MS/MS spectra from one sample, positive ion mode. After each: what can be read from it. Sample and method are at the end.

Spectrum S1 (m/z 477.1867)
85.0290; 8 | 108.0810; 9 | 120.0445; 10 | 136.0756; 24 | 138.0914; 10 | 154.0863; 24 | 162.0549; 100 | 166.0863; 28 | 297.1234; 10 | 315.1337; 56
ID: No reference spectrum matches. Candidate ion formulas, none certain: C23H29N2O9+ (100% of fragment height). Losses from the precursor: C6H10O5 to 315.1337. Fragments with one fitting formula: 154.0863 C8H12NO2+, 138.0914 C8H12NO+, 108.0810 C7H10N+, 85.0290 C4H5O2+. Collision energy 27.5.

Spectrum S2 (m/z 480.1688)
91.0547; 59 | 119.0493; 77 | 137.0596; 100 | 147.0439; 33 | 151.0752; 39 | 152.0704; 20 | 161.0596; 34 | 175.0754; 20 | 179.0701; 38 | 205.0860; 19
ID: Ion C23H30NO8S+, likely [M+H]+ of C23H29NO8S; structure open. Collision energy 27.5.
Candidates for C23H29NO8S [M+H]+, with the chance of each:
COc1cc(C(SCC(N)C(=O)O)C(CO)Oc2ccc(C=CCO)cc2OC)ccc1O (in silico), p=16%
not listed, p=84%
Fragment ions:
m/z 205.0860 C12H13O3+
m/z 179.0701 C10H11O3+
m/z 175.0754 C11H11O2+
m/z 161.0596 C10H9O2+
m/z 152.0704 C8H10NO2+
m/z 151.0752 C9H11O2+
m/z 147.0439 C9H7O2+
m/z 137.0596 C8H9O2+
m/z 119.0493 C8H7O+
m/z 91.0547 C7H7+

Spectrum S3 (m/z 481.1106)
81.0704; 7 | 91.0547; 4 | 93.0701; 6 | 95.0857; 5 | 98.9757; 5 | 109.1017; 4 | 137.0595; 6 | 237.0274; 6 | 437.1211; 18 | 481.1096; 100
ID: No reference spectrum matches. No confident formula. Losses from the precursor: CO2 to 437.1211. Fragments with one fitting formula: 109.1017 C8H13+, 95.0857 C7H11+, 93.0701 C7H9+, 91.0547 C7H7+, 81.0704 C6H9+. Collision energy 27.5.

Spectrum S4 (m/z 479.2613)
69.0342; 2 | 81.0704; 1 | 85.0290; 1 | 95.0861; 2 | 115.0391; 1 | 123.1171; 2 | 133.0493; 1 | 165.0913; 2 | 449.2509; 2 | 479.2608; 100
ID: Ion formula probably C24H40NaO8+. Collision energy 27.5.
Fragment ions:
m/z 479.2608 C24H40NaO8+ (precursor)
m/z 449.2509 C23H38NaO7+ loss of CH2O
m/z 165.0913 C10H13O2+
m/z 133.0493 C5H9O4+
m/z 123.1171 C9H15+
m/z 115.0391 C5H7O3+
m/z 95.0861 C7H11+
m/z 85.0290 C4H5O2+
m/z 81.0704 C6H9+
m/z 69.0342 C4H5O+

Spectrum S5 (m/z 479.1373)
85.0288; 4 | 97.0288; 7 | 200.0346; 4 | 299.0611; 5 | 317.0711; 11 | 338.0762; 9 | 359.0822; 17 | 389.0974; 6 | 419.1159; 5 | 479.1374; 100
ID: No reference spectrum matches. No confident formula. Losses from the precursor: C2H4O2 to 419.1159. Fragments with one fitting formula: 97.0288 C5H5O2+, 85.0288 C4H5O2+. Collision energy 27.5.

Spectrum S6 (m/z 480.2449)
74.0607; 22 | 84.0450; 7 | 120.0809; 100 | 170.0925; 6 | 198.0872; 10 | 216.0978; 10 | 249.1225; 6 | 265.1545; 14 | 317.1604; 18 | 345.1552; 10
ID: Ion C22H34N5O7+, likely [M+H]+ of C22H33N5O7; structure open. Collision energy 27.5.
Candidates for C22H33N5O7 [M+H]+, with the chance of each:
CC(NC(=O)C(C)NC(=O)C(NC(=O)C(C)NC(=O)C(N)Cc1ccccc1)C(C)O)C(=O)O, p=6%
CC(C)C(NC(=O)CNC(=O)CNC(=O)C(NC(=O)C(N)Cc1ccccc1)C(C)O)C(=O)O (in silico), p=5%
not listed, p=89%
Fragment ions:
m/z 345.1552 C17H21N4O4+ loss of C5H13NO3
m/z 265.1545 C14H21N2O3+
m/z 216.0978 C8H14N3O4+
m/z 198.0872 C8H12N3O3+
m/z 170.0925 C7H12N3O2+
m/z 120.0809 C8H10N+
m/z 84.0450 C4H6NO+
m/z 74.0607 C3H8NO+

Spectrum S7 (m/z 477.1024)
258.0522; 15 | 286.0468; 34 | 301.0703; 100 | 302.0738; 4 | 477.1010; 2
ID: Tentatively Chrysoeriol glucuronide, COc1cc(-c2cc(=O)c3c(O)cc(OC4OC(C(=O)O)C(O)C(O)C4O)cc3o2)ccc1O or a related isomer (C22H20O12, [M+H]+). Class: Flavonoids. Collision energy 27.5.
Candidates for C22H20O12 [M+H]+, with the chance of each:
Chrysoeriol glucuronide, COc1cc(-c2cc(=O)c3c(O)cc(OC4OC(C(=O)O)C(O)C(O)C4O)cc3o2)ccc1O, p=26%
Diosmetin 7-glucuronide, COc1ccc(-c2cc(=O)c3c(O)cc(OC4OC(C(=O)O)C(O)C(O)C4O)cc3o2)cc1O, p=17%
not listed, p=57%
Fragment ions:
m/z 477.1010 C22H21O12+ (precursor)
m/z 301.0703 C16H13O6+ loss of C6H8O6
m/z 286.0468 C15H10O6+•
m/z 258.0522 C14H10O5+•

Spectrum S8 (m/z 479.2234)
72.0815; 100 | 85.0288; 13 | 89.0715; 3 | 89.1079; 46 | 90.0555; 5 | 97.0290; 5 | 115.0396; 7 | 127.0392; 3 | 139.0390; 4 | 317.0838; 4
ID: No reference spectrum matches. Candidate ion formulas, none certain: C20H35N2O11+ (82% of fragment height). Assuming C20H35N2O11+: peaks explained: 139.0390 C7H7O3+, 115.0396 C5H7O3+, 97.0290 C5H5O2+, 90.0555 C3H8NO2+, 89.1079 C4H13N2+, 85.0288 C4H5O2+, 72.0815 C4H10N+. Collision energy 27.5.

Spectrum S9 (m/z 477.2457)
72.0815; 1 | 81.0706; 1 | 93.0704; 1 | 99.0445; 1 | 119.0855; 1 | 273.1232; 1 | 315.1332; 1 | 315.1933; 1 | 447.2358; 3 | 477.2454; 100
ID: Ion formula probably C24H38NaO8+. Collision energy 27.5.
Fragment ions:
m/z 477.2454 C24H38NaO8+ (precursor)
m/z 447.2358 C23H36NaO7+ loss of CH2O
m/z 315.1933 C18H28NaO3+ loss of C6H10O5
m/z 119.0855 C9H11+
m/z 99.0445 C5H7O2+
m/z 93.0704 C7H9+
m/z 81.0706 C6H9+

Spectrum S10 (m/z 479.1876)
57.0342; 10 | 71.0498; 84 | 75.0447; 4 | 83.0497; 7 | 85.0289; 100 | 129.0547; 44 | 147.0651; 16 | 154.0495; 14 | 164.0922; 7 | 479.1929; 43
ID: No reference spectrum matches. Candidate ion formulas, none certain: C19H31N2O12+ (100% of fragment height). Assuming C19H31N2O12+: fragment formulas: 164.0922 C6H14NO4+, 154.0495 C7H8NO3+, 147.0651 C6H11O4+, 129.0547 C6H9O3+, 85.0289 C4H5O2+, 83.0497 C5H7O+, 75.0447 C3H7O2+, 71.0498 C4H7O+, 57.0342 C3H5O+. Collision energy 27.5.

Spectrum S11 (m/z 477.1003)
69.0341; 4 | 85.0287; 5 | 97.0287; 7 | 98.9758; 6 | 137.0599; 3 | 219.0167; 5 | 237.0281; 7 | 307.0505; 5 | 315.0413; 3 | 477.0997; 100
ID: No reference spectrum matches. No confident formula. Fragments with one fitting formula: 97.0287 C5H5O2+, 85.0287 C4H5O2+, 69.0341 C4H5O+. Collision energy 27.5.

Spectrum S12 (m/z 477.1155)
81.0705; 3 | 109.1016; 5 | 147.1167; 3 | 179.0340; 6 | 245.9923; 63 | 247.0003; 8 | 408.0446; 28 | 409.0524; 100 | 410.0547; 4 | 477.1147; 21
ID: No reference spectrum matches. Candidate ion formulas, none certain: C24H22NaO9+ (83% of fragment height). Losses from the precursor: C5H8 to 409.0524. Collision energy 27.5.

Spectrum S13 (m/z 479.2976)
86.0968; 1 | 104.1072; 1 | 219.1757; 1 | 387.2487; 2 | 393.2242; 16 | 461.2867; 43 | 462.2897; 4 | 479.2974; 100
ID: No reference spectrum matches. Candidate ion formulas, none certain: C22H43N2O9+ (83% of fragment height). Losses from the precursor: H2O to 461.2867. Collision energy 27.5.

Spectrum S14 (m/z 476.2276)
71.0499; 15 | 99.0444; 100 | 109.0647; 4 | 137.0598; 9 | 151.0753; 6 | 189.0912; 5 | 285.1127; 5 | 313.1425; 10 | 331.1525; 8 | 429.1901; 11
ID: Ion formula probably C25H34NO8+. Collision energy 27.5.
Candidates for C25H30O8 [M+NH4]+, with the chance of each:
CC(=O)CCC(=O)OC1C2(C(C)C)OC2C2OC23C2(C)CCC4=C(COC4=O)C2CC2OC213, p=13%
not listed, p=87%
Fragment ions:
m/z 429.1901 C24H29O7+ loss of CH5NO
m/z 313.1425 C19H21O4+ loss of C6H13NO4
m/z 285.1127 C17H17O4+ loss of C8H17NO4
m/z 189.0912 C12H13O2+
m/z 151.0753 C9H11O2+
m/z 137.0598 C8H9O2+
m/z 99.0444 C5H7O2+
m/z 71.0499 C4H7O+

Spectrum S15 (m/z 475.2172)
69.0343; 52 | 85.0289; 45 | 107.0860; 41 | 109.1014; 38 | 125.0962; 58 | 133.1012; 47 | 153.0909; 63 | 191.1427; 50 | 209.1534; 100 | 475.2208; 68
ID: Ion formula probably C22H35O11+. The call may need more than this one scan. Collision energy 27.5.
Fragment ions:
m/z 475.2208 C22H35O11+ (precursor)
m/z 209.1534 C13H21O2+
m/z 191.1427 C13H19O+
m/z 153.0909 C9H13O2+
m/z 133.1012 C10H13+
m/z 125.0962 C8H13O+
m/z 109.1014 C8H13+
m/z 107.0860 C8H11+
m/z 85.0289 C4H5O2+
m/z 69.0343 C4H5O+

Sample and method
Organism listed for the study: Clematis chinensis
Mass spectrometer: Q Exactive
Dataset: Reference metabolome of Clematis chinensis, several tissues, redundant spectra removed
